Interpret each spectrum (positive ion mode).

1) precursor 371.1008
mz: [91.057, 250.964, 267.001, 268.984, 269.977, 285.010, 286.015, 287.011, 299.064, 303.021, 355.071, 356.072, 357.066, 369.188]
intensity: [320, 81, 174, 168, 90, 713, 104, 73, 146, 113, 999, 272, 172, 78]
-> Likely siloxane background ion. Estimated probability 0.95. tR 422 s.

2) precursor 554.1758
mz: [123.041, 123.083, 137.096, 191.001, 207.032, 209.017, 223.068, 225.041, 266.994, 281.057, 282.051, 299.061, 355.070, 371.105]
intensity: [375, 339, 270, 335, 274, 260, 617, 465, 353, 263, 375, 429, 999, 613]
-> Likely siloxane background ion. This scan alone may not settle the call. Estimated probability 0.93. tR 427 s.

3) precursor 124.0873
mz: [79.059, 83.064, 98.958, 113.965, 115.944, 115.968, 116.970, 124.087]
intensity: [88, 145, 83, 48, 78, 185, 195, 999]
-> The ion is C6H10N3+. This scan alone may not settle the call. tR 432 s.

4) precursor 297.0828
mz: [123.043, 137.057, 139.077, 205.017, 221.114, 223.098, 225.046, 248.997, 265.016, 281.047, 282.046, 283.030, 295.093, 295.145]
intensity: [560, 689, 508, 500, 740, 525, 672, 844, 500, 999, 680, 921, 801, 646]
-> Best ion formula, uncertain: C12H13F3N2NaO2+. This scan alone may not settle the call. Some main peaks are unassigned, so the spectrum may be mixed. tR 438 s.

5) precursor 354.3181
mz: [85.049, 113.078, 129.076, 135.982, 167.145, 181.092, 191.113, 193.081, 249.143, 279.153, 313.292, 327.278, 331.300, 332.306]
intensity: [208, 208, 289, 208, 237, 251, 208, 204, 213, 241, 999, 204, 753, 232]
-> Not annotated. tR 439 s.

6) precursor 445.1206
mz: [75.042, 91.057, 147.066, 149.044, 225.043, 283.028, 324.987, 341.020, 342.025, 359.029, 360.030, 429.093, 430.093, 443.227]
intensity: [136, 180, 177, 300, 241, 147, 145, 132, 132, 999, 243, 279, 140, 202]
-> Best ion formula, uncertain: C20H26KN2O5S+. This scan alone may not settle the call. Some main peaks are unassigned, so the spectrum may be mixed. tR 440 s.

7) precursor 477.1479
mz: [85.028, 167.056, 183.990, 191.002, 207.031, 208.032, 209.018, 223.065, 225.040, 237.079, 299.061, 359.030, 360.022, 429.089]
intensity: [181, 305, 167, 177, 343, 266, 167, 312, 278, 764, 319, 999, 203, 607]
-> Unknown. tR 441 s.

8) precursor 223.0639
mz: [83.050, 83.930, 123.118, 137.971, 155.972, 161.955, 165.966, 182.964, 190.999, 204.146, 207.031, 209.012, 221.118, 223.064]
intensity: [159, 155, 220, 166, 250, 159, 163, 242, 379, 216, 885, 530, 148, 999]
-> Fragments with one fitting formula: 83.050 C5H7O+. tR 442 s.

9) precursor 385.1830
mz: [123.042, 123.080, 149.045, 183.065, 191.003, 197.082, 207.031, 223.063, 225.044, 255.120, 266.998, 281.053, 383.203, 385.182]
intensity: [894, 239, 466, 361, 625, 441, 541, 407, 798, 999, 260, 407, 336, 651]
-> Likely siloxane background ion. This scan alone may not settle the call. Estimated probability 0.93. tR 453 s.

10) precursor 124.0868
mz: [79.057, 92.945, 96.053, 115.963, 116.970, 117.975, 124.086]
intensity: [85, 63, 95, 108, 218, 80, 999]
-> The ion is C6H10N3+. This scan alone may not settle the call. tR 469 s.

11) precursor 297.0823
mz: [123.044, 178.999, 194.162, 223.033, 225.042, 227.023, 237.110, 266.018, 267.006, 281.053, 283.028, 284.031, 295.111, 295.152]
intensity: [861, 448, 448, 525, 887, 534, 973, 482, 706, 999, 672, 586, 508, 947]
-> Unknown. tR 470 s.

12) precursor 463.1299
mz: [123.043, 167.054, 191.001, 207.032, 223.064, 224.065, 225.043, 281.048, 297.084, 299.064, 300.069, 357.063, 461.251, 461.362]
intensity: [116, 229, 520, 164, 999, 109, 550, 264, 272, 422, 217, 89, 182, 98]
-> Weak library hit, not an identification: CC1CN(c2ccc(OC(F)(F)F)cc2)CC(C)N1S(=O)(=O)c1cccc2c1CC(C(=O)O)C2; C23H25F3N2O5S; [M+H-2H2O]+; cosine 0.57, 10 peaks. tR 475 s.

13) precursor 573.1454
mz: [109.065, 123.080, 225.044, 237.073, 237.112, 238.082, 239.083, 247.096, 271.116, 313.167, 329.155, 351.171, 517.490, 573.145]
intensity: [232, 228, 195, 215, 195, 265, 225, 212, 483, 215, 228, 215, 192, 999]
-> Fragments with one fitting formula: 109.065 C7H9O+. tR 482 s.

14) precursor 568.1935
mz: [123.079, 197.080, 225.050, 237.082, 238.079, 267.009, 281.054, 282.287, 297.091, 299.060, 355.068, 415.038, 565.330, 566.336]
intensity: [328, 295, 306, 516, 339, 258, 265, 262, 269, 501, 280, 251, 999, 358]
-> No confident match or formula. tR 482 s.

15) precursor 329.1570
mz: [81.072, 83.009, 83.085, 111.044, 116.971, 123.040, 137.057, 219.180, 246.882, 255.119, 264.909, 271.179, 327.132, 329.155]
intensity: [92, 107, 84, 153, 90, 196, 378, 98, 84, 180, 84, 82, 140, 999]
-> Not annotated. tR 483 s.

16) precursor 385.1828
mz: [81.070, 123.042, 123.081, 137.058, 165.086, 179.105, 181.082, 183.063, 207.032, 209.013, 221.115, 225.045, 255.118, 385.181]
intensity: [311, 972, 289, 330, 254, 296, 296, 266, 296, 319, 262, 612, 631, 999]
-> Likely siloxane background ion. This scan alone may not settle the call. Estimated probability 0.93. tR 484 s.

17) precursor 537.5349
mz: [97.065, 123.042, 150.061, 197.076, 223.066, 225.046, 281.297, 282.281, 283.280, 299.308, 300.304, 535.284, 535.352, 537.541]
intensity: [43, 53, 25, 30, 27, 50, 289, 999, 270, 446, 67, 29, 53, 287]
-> [M+H]+ of C34H68N2O2; a weak lead is N-[2-(hexadecanoylamino)ethyl]hexadecanamide, CCCCCCCCCCCCCCCC(=O)NCCNC(=O)CCCCCCCCCCCCCCC or something close to it. Class: Fatty Acyls. Estimated probability 0.65. tR 486 s.
Annotated peaks: m/z 97.065 C6H9O+ | m/z 281.297 C18H37N2+ | m/z 282.281 C18H36NO+ | m/z 299.308 C18H39N2O+ | m/z 537.541 precursor
Ranked candidates for C34H68N2O2 [M+H]+: N-[2-(hexadecanoylamino)ethyl]hexadecanamide, CCCCCCCCCCCCCCCC(=O)NCCNC(=O)CCCCCCCCCCCCCCC (0.65) | not listed (0.35)

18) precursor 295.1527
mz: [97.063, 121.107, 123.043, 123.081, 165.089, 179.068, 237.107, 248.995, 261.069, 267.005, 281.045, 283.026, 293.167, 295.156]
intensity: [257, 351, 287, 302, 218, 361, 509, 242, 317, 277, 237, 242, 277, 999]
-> Unknown. tR 486 s.

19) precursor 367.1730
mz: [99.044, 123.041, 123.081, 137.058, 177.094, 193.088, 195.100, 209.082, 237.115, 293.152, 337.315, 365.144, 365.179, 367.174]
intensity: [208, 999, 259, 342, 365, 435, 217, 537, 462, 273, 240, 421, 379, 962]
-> Best ion formula, uncertain: C17H28NaO7+. The call may need more than this one scan. Some main peaks are unassigned, so the spectrum may be mixed. tR 494 s.

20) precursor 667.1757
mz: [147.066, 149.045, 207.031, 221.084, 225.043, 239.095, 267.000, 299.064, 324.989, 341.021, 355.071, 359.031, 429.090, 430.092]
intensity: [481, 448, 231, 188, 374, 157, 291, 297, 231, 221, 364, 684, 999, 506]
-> Likely siloxane background ion. Estimated probability 0.95. tR 497 s.

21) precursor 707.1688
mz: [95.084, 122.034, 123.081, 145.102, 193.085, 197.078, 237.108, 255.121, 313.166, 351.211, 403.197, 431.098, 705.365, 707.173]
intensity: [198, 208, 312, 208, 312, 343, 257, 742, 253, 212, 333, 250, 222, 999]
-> Fragments with one fitting formula: 145.102 C11H13+, 123.081 C8H11O+. tR 499 s.

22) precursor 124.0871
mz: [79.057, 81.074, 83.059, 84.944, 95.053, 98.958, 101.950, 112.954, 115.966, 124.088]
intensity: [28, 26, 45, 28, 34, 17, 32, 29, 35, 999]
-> Best ion formula, uncertain: C6H10N3+. tR 500 s.

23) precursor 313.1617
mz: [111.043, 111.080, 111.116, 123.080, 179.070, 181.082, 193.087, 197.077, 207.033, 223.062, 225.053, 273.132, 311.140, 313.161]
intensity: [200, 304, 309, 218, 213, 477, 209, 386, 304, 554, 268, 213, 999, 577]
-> Best ion formula, uncertain: C14H26NaO6+. The call may need more than this one scan. tR 501 s.

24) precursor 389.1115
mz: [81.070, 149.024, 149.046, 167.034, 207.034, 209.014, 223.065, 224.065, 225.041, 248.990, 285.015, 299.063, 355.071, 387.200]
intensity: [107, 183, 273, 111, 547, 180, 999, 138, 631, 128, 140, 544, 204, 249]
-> Best ion formula, uncertain: C20H16F3N2O3+. Estimated probability 0.69. tR 501 s.
Annotated peaks: m/z 81.070 C6H9+ | m/z 149.024 C8H5O3+ | m/z 149.046 C8H7NO2+• | m/z 207.034 C10H6FNO3+• | m/z 223.065 C11H10FNO3+• | m/z 355.071 C19H10F3N2O2+ (loss of CH6O)

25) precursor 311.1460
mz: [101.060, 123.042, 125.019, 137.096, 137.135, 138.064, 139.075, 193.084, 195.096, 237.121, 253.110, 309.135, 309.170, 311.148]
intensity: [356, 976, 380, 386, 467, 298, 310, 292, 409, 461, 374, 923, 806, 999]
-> Best ion formula, uncertain: C14H24NaO6+. This scan alone may not settle the call. Some main peaks are unassigned, so the spectrum may be mixed. tR 501 s.

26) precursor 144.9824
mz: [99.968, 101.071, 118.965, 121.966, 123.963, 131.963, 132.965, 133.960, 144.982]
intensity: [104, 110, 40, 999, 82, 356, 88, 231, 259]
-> Likely inorganic or metal-containing ion. Estimated probability 0.80. tR 502 s.

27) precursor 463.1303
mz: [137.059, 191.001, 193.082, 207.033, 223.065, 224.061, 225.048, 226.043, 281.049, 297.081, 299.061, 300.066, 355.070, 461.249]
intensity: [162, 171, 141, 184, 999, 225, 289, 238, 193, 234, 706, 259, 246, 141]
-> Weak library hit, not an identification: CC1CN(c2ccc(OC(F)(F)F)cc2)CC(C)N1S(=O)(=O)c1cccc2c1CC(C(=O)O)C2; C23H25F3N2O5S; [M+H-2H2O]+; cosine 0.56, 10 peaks. tR 507 s.

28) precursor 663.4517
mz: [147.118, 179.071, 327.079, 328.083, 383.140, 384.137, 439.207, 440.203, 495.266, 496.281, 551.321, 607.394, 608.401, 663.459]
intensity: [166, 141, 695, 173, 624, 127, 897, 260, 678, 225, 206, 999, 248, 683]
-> [M+H]+ of C42H63O4P, probably Tris(2,4-di-tert-butylphenyl)phosphate, CC(C)(C)c1ccc(OP(=O)(Oc2ccc(C(C)(C)C)cc2C(C)(C)C)Oc2ccc(C(C)(C)C)cc2C(C)(C)C)c(C(C)(C)C)c1. Estimated probability 0.71. tR 507 s.
Annotated peaks: m/z 383.140 C22H24O4P+ | m/z 439.207 C26H32O4P+ | m/z 495.266 C30H40O4P+ | m/z 607.394 C38H56O4P+ (loss of C4H8) | m/z 608.401 C38H57O4P+• | m/z 663.459 precursor
Ranked candidates for C42H63O4P [M+H]+: Tris(2,4-di-tert-butylphenyl)phosphate, CC(C)(C)c1ccc(OP(=O)(Oc2ccc(C(C)(C)C)cc2C(C)(C)C)Oc2ccc(C(C)(C)C)cc2C(C)(C)C)c(C(C)(C)C)c1 (0.71) | not listed (0.29)

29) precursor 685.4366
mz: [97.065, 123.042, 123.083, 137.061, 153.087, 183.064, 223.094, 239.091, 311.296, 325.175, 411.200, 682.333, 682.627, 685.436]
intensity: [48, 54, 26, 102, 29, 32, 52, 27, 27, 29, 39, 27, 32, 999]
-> The ion is C42H63NaO4P+. Another ion of the same compound would help confirm this. tR 509 s.

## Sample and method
Species: Eggerthella sinensis
MS platform: maXis
Preparation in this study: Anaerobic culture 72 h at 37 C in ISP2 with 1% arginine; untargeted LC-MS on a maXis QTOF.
Medium: ISP2 with 1% arginine
Setting: anaerobic, 37 C
Method: maXis
Time: 72 h
Strain: DSM16107
Data set: UCSF E lenta cultures of 30 isolates
Repository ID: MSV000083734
